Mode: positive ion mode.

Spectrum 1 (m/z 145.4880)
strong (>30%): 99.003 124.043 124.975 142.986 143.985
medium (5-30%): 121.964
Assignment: Reads as inorganic or metal-containing ion. A better scan would help confirm this. Estimated probability 0.74. It comes off at 5.5 min.

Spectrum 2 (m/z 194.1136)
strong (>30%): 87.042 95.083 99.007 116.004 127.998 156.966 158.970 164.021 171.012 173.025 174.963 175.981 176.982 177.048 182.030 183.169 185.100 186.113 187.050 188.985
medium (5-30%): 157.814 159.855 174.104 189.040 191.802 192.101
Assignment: Reads as inorganic or metal-containing ion. A better scan would help confirm this. Estimated probability 0.77. It comes off at 5.7 min.

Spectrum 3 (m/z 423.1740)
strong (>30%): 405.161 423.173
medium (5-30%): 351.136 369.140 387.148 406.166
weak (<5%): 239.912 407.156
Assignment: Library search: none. Formula: undetermined. Losses from the precursor: H2O to 405.161, 3 H2O to 369.140. It comes off at 5.8 min.

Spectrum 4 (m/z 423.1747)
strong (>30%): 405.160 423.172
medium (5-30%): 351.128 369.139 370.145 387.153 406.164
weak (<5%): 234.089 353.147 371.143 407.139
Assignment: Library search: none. Tentative formulas, best first: C27H23N2O3+ (69% of fragment height). Losses from the precursor: 2 H2O to 387.153. It comes off at 5.8 min.

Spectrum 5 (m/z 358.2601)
strong (>30%): 130.050 [C5H8NO3+] 148.062 [C5H10NO4+] 358.261 [C19H36NO5+ (precursor)]
medium (5-30%): 102.055 [C4H8NO2+] 102.076 110.105 261.915 262.917 269.915 271.921 276.008 279.077 293.861 293.977 296.297 338.025 338.912 340.243 348.046
weak (<5%): 131.062 192.955 234.941 245.908 288.918 296.326 313.262 330.883 356.156
Assignment: Tentatively 2-(tetradecanoylamino)pentanedioic acid, CCCCCCCCCCCCCC(=O)NC(CCC(=O)O)C(=O)O or a related isomer (C19H35NO5, [M+H]+). Class: Carboxylic acids and derivatives. Estimated probability 0.58. It comes off at 5.8 min.
Candidates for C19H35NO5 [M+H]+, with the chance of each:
- 2-(tetradecanoylamino)pentanedioic acid, CCCCCCCCCCCCCC(=O)NC(CCC(=O)O)C(=O)O (0.43)
- other (0.57)

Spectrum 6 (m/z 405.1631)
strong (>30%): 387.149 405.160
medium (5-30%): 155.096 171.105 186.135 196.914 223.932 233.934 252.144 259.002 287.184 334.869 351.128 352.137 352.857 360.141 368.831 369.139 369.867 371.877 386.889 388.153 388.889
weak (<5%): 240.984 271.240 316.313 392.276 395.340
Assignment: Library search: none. Formula: undetermined. Losses from the precursor: 2 H2O to 369.139, CH3NO to 360.141. It comes off at 5.9 min.

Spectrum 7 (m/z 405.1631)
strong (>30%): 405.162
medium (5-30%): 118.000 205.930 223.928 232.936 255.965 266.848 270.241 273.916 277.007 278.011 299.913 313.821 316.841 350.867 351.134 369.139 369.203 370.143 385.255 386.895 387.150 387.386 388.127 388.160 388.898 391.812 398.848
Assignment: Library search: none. Tentative formulas, best first: C15H25N4O9+ (43% of fragment height). Losses from the precursor: H2O to 387.150, 2 H2O to 369.139, 3 H2O to 351.134. It comes off at 5.9 min.

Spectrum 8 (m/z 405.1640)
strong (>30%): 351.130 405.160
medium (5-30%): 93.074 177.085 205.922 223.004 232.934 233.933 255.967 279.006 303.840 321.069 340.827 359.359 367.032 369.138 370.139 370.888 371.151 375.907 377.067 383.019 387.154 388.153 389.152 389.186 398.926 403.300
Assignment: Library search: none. Formula: undetermined. Losses from the precursor: H2O to 387.154, 3 H2O to 351.130. It comes off at 5.9 min.

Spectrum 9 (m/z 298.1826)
strong (>30%): 161.133 [C12H17+ from *C(C)c1ccc(CC(C)C)cc1] 298.181 [C19H24NO2+ (precursor)]
medium (5-30%): 110.062 [C6H8NO+ from *OCc1ccccn1] 204.878 234.871 252.915 265.926 276.940
weak (<5%): 111.119 201.911 234.901 247.103 266.962 284.249
Assignment: Likely ibuprofen piconol, CC(C)Cc1ccc(C(C)C(=O)OCc2ccccn2)cc1 (C19H23NO2, [M+H]+). Class: Prenol lipids. Estimated probability 0.71. It comes off at 6.0 min.
Candidates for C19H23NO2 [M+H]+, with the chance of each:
- ibuprofen piconol, CC(C)Cc1ccc(C(C)C(=O)OCc2ccccn2)cc1 (0.71)
- N-(2-hydroxyphenyl)-2-[4-(2-methylpropyl)phenyl]propanamide, CC(C)Cc1ccc(C(C)C(=O)Nc2ccccc2O)cc1 (0.03)
- other (0.26)

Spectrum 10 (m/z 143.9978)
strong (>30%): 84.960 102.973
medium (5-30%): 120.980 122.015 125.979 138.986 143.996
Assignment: Reads as inorganic or metal-containing ion. Estimated probability 0.80. It comes off at 6.0 min.

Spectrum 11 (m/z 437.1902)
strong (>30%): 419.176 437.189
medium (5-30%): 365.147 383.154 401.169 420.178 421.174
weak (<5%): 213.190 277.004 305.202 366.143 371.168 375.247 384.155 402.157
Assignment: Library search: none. Tentative formulas, best first: C19H30N2NaO8+ (73% of fragment height); C25H29N2O3S+ (73% of fragment height). The first would be C19H30N2O8 as [M+Na]+. Losses from the precursor: 2 H2O to 401.169. It comes off at 6.2 min.

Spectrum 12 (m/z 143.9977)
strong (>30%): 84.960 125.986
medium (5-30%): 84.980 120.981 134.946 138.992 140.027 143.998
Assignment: Reads as inorganic or metal-containing ion. Estimated probability 0.80. It comes off at 6.2 min.

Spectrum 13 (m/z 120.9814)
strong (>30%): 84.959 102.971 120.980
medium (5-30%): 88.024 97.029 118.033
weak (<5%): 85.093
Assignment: Reads as inorganic or metal-containing ion. A better scan would help confirm this. Estimated probability 0.76. It comes off at 6.2 min.

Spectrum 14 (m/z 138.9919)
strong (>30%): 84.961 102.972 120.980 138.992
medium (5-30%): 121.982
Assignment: Reads as inorganic or metal-containing ion. Estimated probability 0.80. It comes off at 6.2 min.

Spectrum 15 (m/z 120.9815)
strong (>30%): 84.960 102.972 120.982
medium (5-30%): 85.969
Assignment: Reads as inorganic or metal-containing ion. A better scan would help confirm this. Estimated probability 0.75. It comes off at 6.2 min.

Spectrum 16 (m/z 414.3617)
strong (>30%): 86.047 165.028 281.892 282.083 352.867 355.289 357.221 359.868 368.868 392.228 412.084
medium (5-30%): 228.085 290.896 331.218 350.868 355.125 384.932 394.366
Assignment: Best ion formula, uncertain: C24H48NO4+. A better scan would help confirm this. It comes off at 6.3 min.

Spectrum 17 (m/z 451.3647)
strong (>30%): 133.086 177.112 433.195 451.361 [C24H51O7+ (precursor)]
medium (5-30%): 85.103 [C6H13+] 89.059 127.149 [C9H19+] 134.092 169.196 [C12H25+] 195.119 213.219 [C14H29O+] 239.145 257.242 283.179 [C12H27O7+] 301.271 [C18H37O3+] 379.157 415.182 434.198
weak (<5%): 89.079 107.074 220.150 221.137 284.179 302.213 363.330 397.170 415.446 416.195
Assignment: Likely formula C24H50O7 ([M+H]+, ion C24H51O7+). Class: Organooxygen compounds. Estimated probability 0.91. It comes off at 6.7 min.
Candidates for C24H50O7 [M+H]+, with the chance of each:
- Hexaethylene glycol monododecyl ether, CCCCCCCCCCCCOCCOCCOCCOCCOCCOCCO (0.46)
- other (0.54)

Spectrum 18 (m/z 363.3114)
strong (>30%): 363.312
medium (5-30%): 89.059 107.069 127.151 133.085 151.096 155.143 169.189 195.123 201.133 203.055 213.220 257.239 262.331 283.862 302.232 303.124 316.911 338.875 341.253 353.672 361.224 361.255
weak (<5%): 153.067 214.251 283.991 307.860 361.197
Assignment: The ion is C20H43O5+. A better scan would help confirm this. It comes off at 6.7 min.

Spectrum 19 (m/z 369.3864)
strong (>30%): 324.327 [C21H42NO+] 369.384 [C23H49N2O+ (precursor)]
medium (5-30%): 153.031 189.157 194.906 229.074 267.052 267.256 268.267 306.911 321.864 325.324 [C20H41N2O+] 330.205 358.273 367.290 367.373
weak (<5%): 223.048 256.712
Assignment: [M+H]+ of C23H48N2O; probably Stearamidopropyl dimethylamine, CCCCCCCCCCCCCCCCCC(=O)NCCCN(C)C or a near isomer. Class: Fatty Acyls. A better scan would help confirm this. Estimated probability 0.76. It comes off at 6.7 min.
Candidates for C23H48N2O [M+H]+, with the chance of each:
- Stearamidopropyl dimethylamine, CCCCCCCCCCCCCCCCCC(=O)NCCCN(C)C (0.76)
- other (0.24)

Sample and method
Source: Homo sapiens
Acquired on: maXis
Material: facial skin swab
Method: C18 reverse phase, ESI positive, maXis
Extract: ethanol-water 1:1
Clinical group: healthy
Dataset: Shiseido skin samples
